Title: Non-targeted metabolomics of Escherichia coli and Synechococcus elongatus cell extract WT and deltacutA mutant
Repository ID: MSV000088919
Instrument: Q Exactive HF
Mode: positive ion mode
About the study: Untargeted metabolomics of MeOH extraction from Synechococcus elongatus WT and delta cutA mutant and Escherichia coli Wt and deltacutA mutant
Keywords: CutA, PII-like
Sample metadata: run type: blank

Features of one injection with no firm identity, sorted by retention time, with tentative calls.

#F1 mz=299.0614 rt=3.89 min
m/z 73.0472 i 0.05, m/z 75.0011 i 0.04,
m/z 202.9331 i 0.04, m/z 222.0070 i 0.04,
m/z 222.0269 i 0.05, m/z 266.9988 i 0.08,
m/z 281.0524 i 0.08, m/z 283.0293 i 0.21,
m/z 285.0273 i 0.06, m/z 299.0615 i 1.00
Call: Reads as metal adduct ion. Confidence 0.52.

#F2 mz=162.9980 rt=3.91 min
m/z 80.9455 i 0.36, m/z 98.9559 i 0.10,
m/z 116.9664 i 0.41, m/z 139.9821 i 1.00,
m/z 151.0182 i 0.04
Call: Reads as inorganic or metal-containing ion. Confidence 0.80.

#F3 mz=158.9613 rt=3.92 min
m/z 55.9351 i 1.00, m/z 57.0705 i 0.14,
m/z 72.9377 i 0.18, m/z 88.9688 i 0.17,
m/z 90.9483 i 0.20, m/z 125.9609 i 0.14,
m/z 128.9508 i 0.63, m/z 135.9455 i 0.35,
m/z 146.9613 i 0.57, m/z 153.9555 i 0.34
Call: Reads as inorganic or metal-containing ion. Confidence 0.80.

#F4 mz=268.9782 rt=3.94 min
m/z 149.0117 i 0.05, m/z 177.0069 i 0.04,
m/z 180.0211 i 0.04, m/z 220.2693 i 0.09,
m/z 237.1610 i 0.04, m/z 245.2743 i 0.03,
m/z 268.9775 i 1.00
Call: Reads as siloxane background ion. This scan alone may not settle the call. Confidence 0.93.

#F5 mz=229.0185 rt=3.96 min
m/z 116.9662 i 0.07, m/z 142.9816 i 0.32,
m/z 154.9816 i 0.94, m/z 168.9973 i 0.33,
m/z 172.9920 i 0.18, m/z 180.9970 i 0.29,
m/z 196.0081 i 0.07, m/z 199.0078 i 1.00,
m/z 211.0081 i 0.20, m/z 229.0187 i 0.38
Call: Neutral losses: H2O to 211.0081, CH2O to 199.0078, C2H4O2 to 168.9973.

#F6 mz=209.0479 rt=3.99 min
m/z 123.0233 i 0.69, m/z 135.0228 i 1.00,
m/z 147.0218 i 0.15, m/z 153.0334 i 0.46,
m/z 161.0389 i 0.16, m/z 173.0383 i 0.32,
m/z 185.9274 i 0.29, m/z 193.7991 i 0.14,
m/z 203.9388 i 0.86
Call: Reads as inorganic or metal-containing ion. This scan alone may not settle the call. Confidence 0.78.

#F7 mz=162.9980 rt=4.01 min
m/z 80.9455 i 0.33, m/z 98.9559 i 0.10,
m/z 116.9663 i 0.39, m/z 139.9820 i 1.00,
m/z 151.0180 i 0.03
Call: Reads as inorganic or metal-containing ion. Confidence 0.80.

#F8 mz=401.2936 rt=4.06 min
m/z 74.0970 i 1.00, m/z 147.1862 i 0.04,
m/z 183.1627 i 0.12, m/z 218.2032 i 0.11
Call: Small ions: 74.0970 C4H12N+. Candidate ion formulas, none certain: C28H37N2+ (score 0.16, explains 61%).

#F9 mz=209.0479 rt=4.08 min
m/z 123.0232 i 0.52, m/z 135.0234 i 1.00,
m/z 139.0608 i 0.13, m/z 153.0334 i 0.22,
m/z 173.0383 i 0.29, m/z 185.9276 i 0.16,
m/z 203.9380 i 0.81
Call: Reads as inorganic or metal-containing ion. This scan alone may not settle the call. Confidence 0.78.

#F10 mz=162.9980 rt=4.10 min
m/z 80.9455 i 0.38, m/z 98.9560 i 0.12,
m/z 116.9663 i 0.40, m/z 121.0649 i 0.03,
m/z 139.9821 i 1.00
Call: Reads as inorganic or metal-containing ion. Confidence 0.80.

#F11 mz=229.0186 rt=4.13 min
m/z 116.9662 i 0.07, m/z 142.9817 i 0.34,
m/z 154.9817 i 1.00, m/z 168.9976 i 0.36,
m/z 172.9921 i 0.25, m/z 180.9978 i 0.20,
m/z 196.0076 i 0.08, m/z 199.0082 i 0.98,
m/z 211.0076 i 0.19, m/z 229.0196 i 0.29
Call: Neutral losses: H2O to 211.0076, CH2O to 199.0082, C2H4O2 to 168.9976.

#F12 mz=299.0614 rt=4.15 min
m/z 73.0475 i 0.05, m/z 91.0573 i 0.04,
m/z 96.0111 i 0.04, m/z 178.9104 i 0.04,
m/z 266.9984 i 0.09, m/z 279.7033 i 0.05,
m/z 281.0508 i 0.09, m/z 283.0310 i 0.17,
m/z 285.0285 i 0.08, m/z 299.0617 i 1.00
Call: Reads as metal adduct ion. Confidence 0.52.

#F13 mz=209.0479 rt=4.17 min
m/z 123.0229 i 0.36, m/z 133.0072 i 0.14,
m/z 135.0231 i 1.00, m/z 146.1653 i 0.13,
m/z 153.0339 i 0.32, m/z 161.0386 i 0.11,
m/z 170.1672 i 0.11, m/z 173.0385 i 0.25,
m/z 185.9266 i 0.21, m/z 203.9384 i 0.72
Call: Reads as inorganic or metal-containing ion. This scan alone may not settle the call. Confidence 0.78.

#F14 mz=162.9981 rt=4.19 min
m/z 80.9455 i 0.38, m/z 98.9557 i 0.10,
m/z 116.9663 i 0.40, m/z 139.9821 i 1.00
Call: Reads as inorganic or metal-containing ion. Confidence 0.80.

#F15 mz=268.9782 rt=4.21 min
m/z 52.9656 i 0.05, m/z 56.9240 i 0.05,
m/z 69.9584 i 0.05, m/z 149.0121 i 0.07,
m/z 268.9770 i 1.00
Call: Reads as inorganic or metal-containing ion. Confidence 0.65.

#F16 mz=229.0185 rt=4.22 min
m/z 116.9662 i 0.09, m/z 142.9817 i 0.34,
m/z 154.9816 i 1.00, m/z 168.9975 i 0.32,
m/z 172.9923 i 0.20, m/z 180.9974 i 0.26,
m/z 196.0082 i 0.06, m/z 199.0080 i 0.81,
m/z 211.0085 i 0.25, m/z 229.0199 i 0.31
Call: Neutral losses: H2O to 211.0085, CH2O to 199.0080, C2H4O2 to 168.9975.

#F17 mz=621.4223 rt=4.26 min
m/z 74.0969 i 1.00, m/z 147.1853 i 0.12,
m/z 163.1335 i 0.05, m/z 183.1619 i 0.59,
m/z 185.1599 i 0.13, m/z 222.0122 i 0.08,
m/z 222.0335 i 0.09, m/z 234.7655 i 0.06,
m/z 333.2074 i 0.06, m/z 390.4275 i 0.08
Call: Small ions: 163.1335 C8H19O3+, 74.0969 C4H12N+.

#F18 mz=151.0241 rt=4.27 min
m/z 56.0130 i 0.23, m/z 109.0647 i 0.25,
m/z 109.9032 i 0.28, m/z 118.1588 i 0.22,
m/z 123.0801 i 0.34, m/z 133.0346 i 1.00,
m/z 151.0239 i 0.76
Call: Small ions: 56.0130 C2H2NO+.

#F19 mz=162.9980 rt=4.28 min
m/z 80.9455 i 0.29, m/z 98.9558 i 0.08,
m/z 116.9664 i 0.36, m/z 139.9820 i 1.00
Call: Reads as inorganic or metal-containing ion. Confidence 0.80.

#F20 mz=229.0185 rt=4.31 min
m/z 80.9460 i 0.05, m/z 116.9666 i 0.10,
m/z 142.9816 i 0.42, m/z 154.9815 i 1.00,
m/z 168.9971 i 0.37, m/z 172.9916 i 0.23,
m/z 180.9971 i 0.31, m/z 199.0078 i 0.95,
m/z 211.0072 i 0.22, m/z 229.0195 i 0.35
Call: Neutral losses: CH2O to 199.0078, C2H4O2 to 168.9971.

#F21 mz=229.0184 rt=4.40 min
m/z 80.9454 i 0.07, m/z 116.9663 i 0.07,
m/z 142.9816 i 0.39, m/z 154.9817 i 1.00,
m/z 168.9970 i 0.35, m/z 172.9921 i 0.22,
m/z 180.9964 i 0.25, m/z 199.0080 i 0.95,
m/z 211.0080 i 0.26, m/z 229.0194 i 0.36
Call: Neutral losses: H2O to 211.0080, CH2O to 199.0080, C2H4O2 to 168.9970.

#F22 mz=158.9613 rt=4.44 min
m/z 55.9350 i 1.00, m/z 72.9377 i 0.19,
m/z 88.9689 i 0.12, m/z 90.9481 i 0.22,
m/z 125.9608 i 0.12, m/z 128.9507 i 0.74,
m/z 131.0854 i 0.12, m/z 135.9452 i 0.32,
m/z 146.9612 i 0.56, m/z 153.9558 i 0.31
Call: Reads as inorganic or metal-containing ion. Confidence 0.80.

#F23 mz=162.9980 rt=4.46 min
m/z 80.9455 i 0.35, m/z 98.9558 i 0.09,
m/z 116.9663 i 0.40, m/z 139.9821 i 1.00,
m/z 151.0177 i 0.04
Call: Reads as inorganic or metal-containing ion. Confidence 0.80.

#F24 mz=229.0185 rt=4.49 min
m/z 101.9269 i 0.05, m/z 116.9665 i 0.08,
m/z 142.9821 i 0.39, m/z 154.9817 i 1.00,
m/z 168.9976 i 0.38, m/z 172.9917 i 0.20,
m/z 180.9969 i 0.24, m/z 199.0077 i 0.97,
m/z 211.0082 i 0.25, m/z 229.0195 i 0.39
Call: Neutral losses: H2O to 211.0082, CH2O to 199.0077, C2H4O2 to 168.9976.

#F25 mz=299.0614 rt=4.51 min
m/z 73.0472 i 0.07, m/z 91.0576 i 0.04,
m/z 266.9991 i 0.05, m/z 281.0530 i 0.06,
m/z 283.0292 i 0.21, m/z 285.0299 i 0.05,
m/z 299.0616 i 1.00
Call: Reads as metal adduct ion. Confidence 0.52.

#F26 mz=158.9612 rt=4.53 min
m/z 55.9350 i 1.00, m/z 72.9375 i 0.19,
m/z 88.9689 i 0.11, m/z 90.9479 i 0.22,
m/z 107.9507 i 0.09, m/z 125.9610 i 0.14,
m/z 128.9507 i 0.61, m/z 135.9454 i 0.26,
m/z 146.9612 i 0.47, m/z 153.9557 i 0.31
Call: Reads as inorganic or metal-containing ion. Confidence 0.80.

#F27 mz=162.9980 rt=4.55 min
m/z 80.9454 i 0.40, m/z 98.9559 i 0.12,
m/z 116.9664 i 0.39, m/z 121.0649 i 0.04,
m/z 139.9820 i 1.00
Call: Reads as inorganic or metal-containing ion. Confidence 0.80.

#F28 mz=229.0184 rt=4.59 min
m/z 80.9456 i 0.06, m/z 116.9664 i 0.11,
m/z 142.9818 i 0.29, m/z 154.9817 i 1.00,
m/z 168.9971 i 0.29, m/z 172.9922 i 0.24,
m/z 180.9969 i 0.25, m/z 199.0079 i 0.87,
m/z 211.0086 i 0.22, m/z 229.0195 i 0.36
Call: Neutral losses: H2O to 211.0086, CH2O to 199.0079, C2H4O2 to 168.9971.

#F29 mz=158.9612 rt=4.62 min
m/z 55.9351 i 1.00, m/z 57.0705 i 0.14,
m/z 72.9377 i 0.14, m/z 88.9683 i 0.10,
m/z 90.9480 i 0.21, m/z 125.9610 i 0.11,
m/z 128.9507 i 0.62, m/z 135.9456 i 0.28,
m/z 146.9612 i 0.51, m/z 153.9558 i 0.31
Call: Reads as inorganic or metal-containing ion. Confidence 0.80.

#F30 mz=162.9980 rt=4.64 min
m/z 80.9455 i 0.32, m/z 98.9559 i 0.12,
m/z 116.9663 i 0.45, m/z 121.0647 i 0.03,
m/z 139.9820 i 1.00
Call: Reads as inorganic or metal-containing ion. Confidence 0.80.
